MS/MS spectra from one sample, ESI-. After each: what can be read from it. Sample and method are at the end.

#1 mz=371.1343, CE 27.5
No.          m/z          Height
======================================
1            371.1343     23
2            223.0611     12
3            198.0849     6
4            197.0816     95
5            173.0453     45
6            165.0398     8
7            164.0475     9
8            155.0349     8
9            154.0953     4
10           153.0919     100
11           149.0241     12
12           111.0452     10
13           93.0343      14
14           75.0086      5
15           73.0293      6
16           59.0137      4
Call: Ion formula probably C17H23O9-. Estimated probability 0.86.
Annotated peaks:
  m/z 73.0293 C3H5O2-
  m/z 75.0086 C2H3O3-
  m/z 93.0343 C6H5O-
  m/z 111.0452 C6H7O2-
  m/z 149.0241 C8H5O3-
  m/z 153.0919 C9H13O2-
  m/z 155.0349 C7H7O4-
  m/z 173.0453 C7H9O5-
  m/z 197.0816 C10H13O4-
  m/z 223.0611 C11H11O5-
  m/z 371.1343 C17H23O9- (precursor)

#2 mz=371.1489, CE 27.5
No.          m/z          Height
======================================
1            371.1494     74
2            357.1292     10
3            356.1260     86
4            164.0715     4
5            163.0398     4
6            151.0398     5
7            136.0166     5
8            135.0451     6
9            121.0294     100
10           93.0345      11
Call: Low-mass fragments fit 121.0294 C7H5O2-, 93.0345 C6H5O-. No confident formula. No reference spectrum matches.

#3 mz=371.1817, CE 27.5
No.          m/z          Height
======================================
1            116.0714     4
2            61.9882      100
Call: Formula candidates: C17H27N2O7-, score 0.18. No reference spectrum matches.

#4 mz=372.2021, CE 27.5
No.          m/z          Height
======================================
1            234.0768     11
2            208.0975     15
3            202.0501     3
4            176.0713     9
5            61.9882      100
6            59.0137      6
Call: Low-mass fragments fit 59.0137 C2H3O2-. Formula candidates: C18H30NO7-, score 0.42. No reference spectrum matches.

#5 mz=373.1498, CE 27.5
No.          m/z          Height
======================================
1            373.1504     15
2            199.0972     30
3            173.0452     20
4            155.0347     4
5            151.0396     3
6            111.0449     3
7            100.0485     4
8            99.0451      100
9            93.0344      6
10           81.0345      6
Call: Low-mass fragments fit 99.0451 C5H7O2-, 93.0344 C6H5O-, 81.0345 C5H5O-. No confident formula. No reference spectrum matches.

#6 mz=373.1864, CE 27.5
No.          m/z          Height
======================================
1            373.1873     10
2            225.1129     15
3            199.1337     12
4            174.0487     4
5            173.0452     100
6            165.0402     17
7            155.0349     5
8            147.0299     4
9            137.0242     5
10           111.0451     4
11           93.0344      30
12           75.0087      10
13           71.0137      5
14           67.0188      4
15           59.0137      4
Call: Low-mass fragments fit 93.0344 C6H5O-, 75.0087 C2H3O3-. Often a marker: 93.0344 (phenolate); isomers are possible. No confident formula. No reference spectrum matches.

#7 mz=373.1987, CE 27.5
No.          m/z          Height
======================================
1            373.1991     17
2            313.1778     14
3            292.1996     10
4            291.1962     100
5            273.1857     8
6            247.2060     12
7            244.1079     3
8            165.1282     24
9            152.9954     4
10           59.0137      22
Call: Neutral losses: C2H4O2 to 313.1778. Low-mass fragments fit 59.0137 C2H3O2-. No confident formula. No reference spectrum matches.

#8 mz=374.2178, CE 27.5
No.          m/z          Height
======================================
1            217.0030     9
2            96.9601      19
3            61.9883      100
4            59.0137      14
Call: Low-mass fragments fit 59.0137 C2H3O2-. Formula candidates: C18H32NO7-, score 0.54. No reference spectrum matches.

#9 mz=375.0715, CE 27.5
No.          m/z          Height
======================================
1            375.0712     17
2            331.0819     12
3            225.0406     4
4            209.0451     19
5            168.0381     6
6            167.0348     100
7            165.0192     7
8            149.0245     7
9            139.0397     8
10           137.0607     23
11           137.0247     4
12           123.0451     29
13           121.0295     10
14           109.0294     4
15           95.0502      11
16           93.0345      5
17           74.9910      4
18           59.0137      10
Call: Ion C18H15O9-, likely [M-H]- of C18H16O9; structure open. Estimated probability 0.81.
Annotated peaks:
  m/z 59.0137 C2H3O2-
  m/z 93.0345 C6H5O-
  m/z 95.0502 C6H7O-
  m/z 121.0295 C7H5O2-
  m/z 123.0451 C7H7O2-
  m/z 137.0247 C7H5O3-
  m/z 137.0607 C8H9O2-
  m/z 139.0397 C7H7O3-
  m/z 149.0245 C8H5O3-
  m/z 165.0192 C8H5O4-
  m/z 167.0348 C8H7O4-
  m/z 209.0451 C10H9O5-
  m/z 375.0712 C18H15O9- (precursor)

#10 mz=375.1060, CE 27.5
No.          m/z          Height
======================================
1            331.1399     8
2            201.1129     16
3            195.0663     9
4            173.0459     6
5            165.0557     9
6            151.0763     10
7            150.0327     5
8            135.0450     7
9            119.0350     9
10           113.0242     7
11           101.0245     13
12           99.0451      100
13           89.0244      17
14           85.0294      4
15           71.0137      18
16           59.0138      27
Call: Low-mass fragments fit 173.0459 C7H9O5-, 113.0242 C5H5O3-, 101.0245 C4H5O3-, 99.0451 C5H7O2-, 89.0244 C3H5O3-, 71.0137 C3H3O2-, 59.0138 C2H3O2-. Often a marker: 89.0244 (lactate); isomers are possible. No confident formula. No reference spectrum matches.

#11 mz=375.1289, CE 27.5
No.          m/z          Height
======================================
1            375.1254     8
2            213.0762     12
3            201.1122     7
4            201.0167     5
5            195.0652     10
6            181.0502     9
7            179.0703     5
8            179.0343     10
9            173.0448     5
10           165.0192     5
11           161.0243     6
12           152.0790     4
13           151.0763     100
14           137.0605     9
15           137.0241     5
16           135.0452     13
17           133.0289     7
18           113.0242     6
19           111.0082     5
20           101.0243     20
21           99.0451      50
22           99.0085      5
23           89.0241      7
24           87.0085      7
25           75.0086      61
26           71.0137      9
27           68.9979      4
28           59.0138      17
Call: Ion C16H23O10-, likely [M-H]- of C16H24O10; structure open. Estimated probability 0.75.
Annotated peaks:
  m/z 59.0138 C2H3O2-
  m/z 68.9979 C3HO2-
  m/z 71.0137 C3H3O2-
  m/z 75.0086 C2H3O3-
  m/z 87.0085 C3H3O3-
  m/z 89.0241 C3H5O3-
  m/z 99.0085 C4H3O3-
  m/z 99.0451 C5H7O2-
  m/z 101.0243 C4H5O3-
  m/z 111.0082 C5H3O3-
  m/z 113.0242 C5H5O3-
  m/z 133.0289 C8H5O2-
  m/z 135.0452 C8H7O2-
  m/z 137.0241 C7H5O3-
  m/z 137.0605 C8H9O2-
  m/z 151.0763 C9H11O2-
  m/z 161.0243 C9H5O3-
  m/z 165.0192 C8H5O4-
  m/z 181.0502 C9H9O4-

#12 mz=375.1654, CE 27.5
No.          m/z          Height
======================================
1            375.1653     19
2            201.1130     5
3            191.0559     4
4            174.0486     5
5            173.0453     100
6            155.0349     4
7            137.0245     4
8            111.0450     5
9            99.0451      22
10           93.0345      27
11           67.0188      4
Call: Ion C17H27O9-, likely [M-H]- of C17H28O9; structure open. Estimated probability 0.87.
Structure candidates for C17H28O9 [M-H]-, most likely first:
  12% O=C(O)CCCCCCCCC(=O)OC1CC(O)(C(=O)O)CC(O)C1O (in silico)
  88% other
Annotated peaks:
  m/z 67.0188 C4H3O-
  m/z 93.0345 C6H5O-
  m/z 99.0451 C5H7O2-
  m/z 111.0450 C6H7O2-
  m/z 155.0349 C7H7O4-
  m/z 173.0453 C7H9O5-
  m/z 191.0559 C7H11O6-
  m/z 201.1130 C10H17O4-
  m/z 375.1653 C17H27O9- (precursor)

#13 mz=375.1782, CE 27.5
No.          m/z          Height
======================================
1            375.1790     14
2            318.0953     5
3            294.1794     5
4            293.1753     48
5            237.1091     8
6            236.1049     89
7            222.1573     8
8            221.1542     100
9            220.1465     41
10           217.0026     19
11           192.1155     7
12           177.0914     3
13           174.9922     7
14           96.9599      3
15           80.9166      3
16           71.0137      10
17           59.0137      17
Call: Low-mass fragments fit 71.0137 C3H3O2-, 59.0137 C2H3O2-. No confident formula. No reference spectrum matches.

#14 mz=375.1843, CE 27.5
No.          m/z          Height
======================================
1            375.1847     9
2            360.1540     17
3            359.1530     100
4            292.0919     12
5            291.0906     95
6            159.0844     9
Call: Formula candidates: C20H28N2O3P-, score 0.48. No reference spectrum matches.

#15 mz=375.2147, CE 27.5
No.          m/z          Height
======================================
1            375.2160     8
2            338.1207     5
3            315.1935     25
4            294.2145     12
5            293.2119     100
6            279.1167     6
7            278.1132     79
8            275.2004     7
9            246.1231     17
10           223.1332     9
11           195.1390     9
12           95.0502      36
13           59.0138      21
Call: Neutral losses: C2H4O2 to 315.1935. Low-mass fragments fit 95.0502 C6H7O-, 59.0138 C2H3O2-. No confident formula. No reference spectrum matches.

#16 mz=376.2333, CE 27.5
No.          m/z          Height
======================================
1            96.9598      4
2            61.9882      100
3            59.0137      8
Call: Ion formula probably C18H34NO7-. Estimated probability 0.81.
Annotated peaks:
  m/z 59.0137 C2H3O2-

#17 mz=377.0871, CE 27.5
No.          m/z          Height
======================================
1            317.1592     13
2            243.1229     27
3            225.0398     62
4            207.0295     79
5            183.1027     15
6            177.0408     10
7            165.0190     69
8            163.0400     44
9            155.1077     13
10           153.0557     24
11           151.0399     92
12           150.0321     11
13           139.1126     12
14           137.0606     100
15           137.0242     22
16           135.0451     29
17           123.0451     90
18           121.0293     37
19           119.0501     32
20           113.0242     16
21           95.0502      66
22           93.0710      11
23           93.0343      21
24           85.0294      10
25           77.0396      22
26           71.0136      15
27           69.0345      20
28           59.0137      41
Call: Low-mass fragments fit 155.1077 C9H15O2-, 153.0557 C8H9O3-, 123.0451 C7H7O2-, 119.0501 C8H7O-, 113.0242 C5H5O3-, 95.0502 C6H7O-, 93.0710 C7H9-, 93.0343 C6H5O-, 85.0294 C4H5O2-, 77.0396 C6H5-, 71.0136 C3H3O2-, 69.0345 C4H5O-, 59.0137 C2H3O2-. Often a marker: 113.0242 (hexuronic acid or hexose fragment), 93.0343 (phenolate); isomers are possible. Formula candidates: C12H18N4O8P-, score 0.36. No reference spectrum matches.

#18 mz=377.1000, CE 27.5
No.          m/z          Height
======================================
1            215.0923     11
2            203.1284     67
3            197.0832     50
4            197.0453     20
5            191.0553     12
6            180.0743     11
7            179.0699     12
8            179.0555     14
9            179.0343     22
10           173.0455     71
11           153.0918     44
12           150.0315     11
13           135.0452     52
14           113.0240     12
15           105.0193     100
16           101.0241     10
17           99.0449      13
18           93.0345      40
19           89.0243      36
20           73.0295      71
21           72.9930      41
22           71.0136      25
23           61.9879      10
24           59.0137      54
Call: Low-mass fragments fit 150.0315 C6H4N3O2-, 105.0193 C3H5O4-, 93.0345 C6H5O-, 89.0243 C3H5O3-, 73.0295 C3H5O2-, 72.9930 C2HO3-, 71.0136 C3H3O2-, 59.0137 C2H3O2-. Often a marker: 93.0345 (phenolate), 89.0243 (lactate); isomers are possible. No confident formula. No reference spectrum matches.

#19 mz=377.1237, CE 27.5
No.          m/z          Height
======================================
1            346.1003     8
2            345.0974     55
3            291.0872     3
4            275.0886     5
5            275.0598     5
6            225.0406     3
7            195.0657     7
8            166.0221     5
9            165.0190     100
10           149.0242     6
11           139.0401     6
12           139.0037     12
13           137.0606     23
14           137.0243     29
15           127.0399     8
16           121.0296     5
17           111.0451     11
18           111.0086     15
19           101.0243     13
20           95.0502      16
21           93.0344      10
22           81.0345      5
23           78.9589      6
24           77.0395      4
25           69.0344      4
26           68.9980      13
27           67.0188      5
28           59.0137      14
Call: Neutral losses: CH4O to 345.0974. Low-mass fragments fit 139.0401 C7H7O3-, 127.0399 C6H7O3-, 111.0451 C6H7O2-, 111.0086 C5H3O3-, 101.0243 C4H5O3-, 95.0502 C6H7O-, 93.0344 C6H5O-, 59.0137 C2H3O2-. No confident formula. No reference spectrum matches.

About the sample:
Species named by the depositors: Osmanthus fragrans
MS platform: Q Exactive
Data set: Reference metabolome of Osmanthus fragrans, several tissues, redundant spectra removed
